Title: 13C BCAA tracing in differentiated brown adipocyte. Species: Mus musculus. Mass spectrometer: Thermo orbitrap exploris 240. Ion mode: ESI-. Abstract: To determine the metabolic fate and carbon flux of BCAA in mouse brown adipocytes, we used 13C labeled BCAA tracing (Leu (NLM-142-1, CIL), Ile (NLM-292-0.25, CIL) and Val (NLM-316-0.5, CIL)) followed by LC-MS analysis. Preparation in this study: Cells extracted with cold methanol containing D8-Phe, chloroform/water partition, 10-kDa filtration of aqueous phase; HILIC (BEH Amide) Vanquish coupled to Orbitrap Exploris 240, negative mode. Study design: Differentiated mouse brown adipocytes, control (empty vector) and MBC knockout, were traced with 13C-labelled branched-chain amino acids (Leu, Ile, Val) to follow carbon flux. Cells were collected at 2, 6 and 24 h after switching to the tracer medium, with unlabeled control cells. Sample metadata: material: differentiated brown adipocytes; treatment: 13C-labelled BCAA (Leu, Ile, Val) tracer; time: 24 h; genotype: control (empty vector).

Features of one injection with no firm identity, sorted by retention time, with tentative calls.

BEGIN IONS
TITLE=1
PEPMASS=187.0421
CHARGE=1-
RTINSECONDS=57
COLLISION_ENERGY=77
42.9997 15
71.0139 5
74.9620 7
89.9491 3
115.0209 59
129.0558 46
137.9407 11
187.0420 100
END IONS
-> Small ions: 129.0558 C6H9O3-, 71.0139 C3H3O2-.

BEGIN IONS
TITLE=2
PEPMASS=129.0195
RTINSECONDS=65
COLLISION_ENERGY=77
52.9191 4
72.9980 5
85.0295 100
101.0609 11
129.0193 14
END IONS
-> C5H5O4-; most likely C5H6O4 as [M-H]-. No structure assigned. The spectrum may be mixed.
Peak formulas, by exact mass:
85.0295 C4H5O2- (loss of CO2)
129.0193 C5H5O4- (precursor)
Ranked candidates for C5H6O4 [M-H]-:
Itaconic acid, C=C(CC(=O)O)C(=O)O, p=30%
Citraconic acid, CC(=CC(=O)O)C(=O)O, p=7%
none of these, p=63%

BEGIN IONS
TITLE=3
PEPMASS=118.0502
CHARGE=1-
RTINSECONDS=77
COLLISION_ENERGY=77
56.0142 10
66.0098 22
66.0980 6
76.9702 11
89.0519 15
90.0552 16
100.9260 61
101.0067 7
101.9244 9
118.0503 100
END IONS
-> Precursor loses CO to 90.0552. Small ions: 56.0142 C2H2NO-.

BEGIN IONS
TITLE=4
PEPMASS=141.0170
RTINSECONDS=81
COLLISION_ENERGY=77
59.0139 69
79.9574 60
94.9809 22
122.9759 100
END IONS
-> Likely inorganic or metal-containing ion. The spectrum may be mixed.

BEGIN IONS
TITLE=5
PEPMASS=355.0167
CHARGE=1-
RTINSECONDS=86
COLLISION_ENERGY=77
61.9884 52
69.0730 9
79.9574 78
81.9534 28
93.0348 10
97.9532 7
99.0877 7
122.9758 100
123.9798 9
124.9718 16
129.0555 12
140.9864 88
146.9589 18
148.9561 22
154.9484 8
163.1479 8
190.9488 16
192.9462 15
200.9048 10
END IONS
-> Likely inorganic or metal-containing ion.

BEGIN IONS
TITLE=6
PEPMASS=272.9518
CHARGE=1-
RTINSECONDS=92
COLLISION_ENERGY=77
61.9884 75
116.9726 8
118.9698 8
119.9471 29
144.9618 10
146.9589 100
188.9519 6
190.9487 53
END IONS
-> Likely inorganic or metal-containing ion.

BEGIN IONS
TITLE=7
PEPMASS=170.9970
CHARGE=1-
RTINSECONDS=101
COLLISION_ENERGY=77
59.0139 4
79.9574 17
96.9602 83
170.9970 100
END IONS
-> Ion formula C3H7O6S-; adduct and structure open. This scan alone may not settle the call.
Peak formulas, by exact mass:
59.0139 C2H3O2-
96.9602 HO4S- (loss of C3H6O2)
170.9970 C3H7O6S- (precursor)

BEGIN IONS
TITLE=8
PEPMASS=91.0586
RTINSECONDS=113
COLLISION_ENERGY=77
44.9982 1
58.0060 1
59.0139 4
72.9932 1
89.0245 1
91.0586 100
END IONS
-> Unknown.

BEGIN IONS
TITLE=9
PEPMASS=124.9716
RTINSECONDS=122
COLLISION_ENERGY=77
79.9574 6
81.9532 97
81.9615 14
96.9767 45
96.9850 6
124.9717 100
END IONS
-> Likely inorganic or metal-containing ion.

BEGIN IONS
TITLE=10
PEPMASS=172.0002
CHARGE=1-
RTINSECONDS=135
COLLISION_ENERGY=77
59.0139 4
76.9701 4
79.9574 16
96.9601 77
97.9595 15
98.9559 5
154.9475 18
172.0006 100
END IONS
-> Ion formula C3H7O6S-; adduct and structure open. Class: Organic sulfuric acids and derivatives. The selected precursor is its M+1 isotope peak.

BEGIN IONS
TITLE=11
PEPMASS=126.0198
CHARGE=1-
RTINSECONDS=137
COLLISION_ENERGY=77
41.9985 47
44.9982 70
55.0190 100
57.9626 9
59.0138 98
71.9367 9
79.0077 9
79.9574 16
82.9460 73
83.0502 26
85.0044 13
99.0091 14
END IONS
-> C5H4NO3-; most likely C5H5NO3 as [M-H]-. No structure assigned. The spectrum may be mixed.
Peak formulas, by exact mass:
41.9985 CNO- (loss of C4H4O2)
44.9982 CHO2- (loss of C4H3NO)
55.0190 C3H3O- (loss of C2HNO2)
59.0138 C2H3O2- (loss of C3HNO)
99.0091 C4H3O3- (loss of HCN)

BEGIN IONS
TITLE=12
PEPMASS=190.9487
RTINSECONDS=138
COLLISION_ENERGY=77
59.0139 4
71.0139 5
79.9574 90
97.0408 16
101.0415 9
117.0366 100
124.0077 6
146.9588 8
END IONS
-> Ion formula C7H3Cl2O2-; adduct and structure open. The selected precursor is its M+2 isotope peak. The spectrum may be mixed.

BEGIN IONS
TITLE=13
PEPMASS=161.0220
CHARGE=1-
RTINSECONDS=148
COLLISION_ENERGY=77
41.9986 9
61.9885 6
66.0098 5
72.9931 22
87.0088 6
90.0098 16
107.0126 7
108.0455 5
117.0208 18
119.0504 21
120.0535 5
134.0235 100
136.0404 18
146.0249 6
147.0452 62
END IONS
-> Small ions: 87.0088 C3H3O3-, 72.9931 C2HO3-. The spectrum may be mixed.

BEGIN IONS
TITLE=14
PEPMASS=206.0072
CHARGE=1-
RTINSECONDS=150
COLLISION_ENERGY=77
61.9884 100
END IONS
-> Formula candidates: C7H3F3NO3- 0.24.

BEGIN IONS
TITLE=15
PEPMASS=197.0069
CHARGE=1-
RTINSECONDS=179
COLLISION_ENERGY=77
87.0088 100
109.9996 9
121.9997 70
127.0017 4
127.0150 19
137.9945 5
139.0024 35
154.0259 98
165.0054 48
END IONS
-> Ion formula probably C6H6NaO6-. This ion alone may not settle the call. The spectrum may be mixed.

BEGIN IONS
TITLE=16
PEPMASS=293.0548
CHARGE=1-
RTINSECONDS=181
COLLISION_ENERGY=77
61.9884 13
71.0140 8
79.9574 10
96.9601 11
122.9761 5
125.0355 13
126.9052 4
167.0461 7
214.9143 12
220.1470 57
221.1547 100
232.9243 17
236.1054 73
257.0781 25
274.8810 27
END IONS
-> Ion formula C10H14ClN2O6-; adduct and structure open. Much of the strong signal is not assigned to this ion.

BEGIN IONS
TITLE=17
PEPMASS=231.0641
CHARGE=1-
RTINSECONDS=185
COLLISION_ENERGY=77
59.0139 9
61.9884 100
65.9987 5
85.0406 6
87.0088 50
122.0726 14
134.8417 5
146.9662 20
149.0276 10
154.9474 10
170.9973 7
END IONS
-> Ion formula C7H16ClO6-; adduct and structure open. This ion alone may not settle the call. Much of the strong signal is not assigned to this ion.

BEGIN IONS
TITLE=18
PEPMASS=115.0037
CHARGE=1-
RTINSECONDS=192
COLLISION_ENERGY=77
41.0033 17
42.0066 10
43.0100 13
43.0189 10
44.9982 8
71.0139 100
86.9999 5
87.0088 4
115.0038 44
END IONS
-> Precursor loses CO2 to 71.0139, C2H2O3 to 41.0033. Small ions: 71.0139 C3H3O2-, 43.0189 C2H3O-, 41.0033 C2HO-.

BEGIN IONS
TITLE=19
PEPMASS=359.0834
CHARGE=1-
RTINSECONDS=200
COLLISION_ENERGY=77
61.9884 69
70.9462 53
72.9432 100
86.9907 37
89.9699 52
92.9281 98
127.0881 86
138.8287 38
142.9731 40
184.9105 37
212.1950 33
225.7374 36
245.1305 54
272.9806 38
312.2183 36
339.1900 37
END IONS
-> Ion formula probably C15H20ClN2O4S-. This ion alone may not settle the call. Much of the strong signal is not assigned to this ion.

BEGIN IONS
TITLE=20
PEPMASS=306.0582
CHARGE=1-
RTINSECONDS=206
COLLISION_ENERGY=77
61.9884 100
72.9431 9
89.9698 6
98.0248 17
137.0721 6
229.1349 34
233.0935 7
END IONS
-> Small ions: 98.0248 C4H4NO2-.

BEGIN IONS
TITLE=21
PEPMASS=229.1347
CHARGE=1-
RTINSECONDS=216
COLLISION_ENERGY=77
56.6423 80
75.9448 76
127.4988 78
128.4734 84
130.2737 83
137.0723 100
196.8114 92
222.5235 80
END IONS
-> Ion formula probably C14H17N2O-. Much of the strong signal is not assigned to this ion.

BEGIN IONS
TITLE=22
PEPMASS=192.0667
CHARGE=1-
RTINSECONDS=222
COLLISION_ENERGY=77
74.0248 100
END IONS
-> [M-H]- of C10H11NO3, probably Phenylacetylglycine, O=C(O)CNC(=O)Cc1ccccc1. This scan alone may not settle the call.
Peak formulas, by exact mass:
74.0248 C2H4NO2- glycinate
Ranked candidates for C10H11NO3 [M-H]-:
Phenylacetylglycine, O=C(O)CNC(=O)Cc1ccccc1, p=87%
none of these, p=13%
